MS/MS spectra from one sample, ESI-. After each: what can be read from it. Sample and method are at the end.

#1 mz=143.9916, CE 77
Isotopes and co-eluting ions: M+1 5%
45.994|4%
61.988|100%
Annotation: Likely salt cluster ion: C2H3NO5Na-. RT 9.3 min.

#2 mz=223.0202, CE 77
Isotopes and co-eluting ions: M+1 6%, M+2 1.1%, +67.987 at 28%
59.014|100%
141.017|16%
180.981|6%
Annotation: Likely salt cluster ion: C6H9O6Na2-. RT 9.3 min.

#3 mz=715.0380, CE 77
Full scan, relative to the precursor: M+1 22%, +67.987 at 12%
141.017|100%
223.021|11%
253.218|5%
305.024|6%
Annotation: Likely salt cluster ion: C18H27O18Na8-. RT 9.2 min.

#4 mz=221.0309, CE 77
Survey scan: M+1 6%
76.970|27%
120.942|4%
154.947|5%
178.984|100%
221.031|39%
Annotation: Likely inorganic or metal-containing ion. RT 9.3 min.

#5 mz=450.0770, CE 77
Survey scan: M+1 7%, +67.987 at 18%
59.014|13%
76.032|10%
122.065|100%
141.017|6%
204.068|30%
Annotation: Formula candidates: C25H15F3NO2S- 0.16. RT 9.2 min.

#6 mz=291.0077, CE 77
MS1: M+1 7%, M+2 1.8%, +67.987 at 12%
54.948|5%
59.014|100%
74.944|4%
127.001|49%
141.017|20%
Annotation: Ion formula C7H14Cl2N2O4P-; adduct and structure open. This scan alone may not settle the call. RT 9.3 min.

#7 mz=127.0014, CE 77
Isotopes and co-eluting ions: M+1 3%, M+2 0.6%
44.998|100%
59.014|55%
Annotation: Likely salt cluster ion: C3H4O4Na-. RT 9.2 min.

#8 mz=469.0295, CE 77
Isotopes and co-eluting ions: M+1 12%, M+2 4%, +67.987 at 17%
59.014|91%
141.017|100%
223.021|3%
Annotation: Likely salt cluster ion: C12H18O12Na5-. RT 9.2 min.

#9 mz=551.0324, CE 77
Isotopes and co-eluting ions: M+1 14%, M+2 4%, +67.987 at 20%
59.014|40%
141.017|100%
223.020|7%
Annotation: Likely salt cluster ion: C14H21O14Na6-. RT 9.2 min.

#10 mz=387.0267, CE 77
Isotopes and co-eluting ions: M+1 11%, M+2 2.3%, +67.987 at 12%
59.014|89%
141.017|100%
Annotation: Likely salt cluster ion: C10H15O10Na4-. RT 9.2 min.

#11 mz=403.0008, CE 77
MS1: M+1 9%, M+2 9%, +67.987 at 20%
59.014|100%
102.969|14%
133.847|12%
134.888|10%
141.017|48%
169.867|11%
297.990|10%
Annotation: Likely salt cluster ion: C8H15O12PNa3-. RT 9.3 min.

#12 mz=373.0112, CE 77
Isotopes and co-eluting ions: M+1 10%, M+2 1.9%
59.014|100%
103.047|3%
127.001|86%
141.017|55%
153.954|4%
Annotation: Formula candidates: C14H8F3N2O5S- 0.10. RT 9.3 min.

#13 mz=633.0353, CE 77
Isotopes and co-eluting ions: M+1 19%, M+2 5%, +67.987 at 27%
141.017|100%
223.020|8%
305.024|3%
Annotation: Likely salt cluster ion: C16H24O16Na7-. RT 9.3 min.

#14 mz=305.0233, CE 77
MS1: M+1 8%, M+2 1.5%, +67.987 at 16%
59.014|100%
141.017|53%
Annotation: Likely salt cluster ion: C8H12O8Na3-. RT 9.3 min.

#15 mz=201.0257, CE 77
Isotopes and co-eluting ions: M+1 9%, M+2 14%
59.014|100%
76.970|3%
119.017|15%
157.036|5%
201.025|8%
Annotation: Formula candidates: C5H13O4S2- 0.35. RT 9.3 min.

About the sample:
MS platform: Thermo Orbitrap Exploris 240
Run type: pooled QC
Sample metadata: material: Bacterial cells
Title: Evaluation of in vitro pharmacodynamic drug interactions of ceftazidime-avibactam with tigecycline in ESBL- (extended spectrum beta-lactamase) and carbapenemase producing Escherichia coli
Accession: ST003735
